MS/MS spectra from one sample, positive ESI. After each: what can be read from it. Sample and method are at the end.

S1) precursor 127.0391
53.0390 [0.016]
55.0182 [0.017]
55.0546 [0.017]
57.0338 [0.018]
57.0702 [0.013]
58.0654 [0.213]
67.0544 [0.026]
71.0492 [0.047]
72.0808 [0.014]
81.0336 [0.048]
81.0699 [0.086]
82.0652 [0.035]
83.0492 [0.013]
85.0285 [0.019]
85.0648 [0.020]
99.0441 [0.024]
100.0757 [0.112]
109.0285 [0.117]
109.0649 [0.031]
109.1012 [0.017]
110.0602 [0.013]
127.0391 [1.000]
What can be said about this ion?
Ion formula C6H7O3+; adduct and structure open. Retention 0.2 min.

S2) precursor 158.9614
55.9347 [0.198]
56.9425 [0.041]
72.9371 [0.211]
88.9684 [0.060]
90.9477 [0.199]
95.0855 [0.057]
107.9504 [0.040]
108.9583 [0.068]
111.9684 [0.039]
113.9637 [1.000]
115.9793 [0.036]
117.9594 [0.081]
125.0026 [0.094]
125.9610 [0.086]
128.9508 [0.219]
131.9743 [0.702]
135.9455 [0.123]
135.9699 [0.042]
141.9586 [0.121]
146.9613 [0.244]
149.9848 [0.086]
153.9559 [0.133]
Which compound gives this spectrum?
Likely inorganic or metal-containing ion. (p = 0.80). Retention 0.3 min.

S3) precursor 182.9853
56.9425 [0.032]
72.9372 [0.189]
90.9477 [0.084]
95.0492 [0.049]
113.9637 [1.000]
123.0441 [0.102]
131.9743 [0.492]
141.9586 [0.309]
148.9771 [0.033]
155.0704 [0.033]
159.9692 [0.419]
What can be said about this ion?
Likely inorganic or metal-containing ion. (p = 0.80). Retention 0.3 min.

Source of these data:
Instrument: Q Exactive
Run type: blank
Method: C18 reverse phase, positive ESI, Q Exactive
Data set: Chemical and Genetic Fungal Diversity
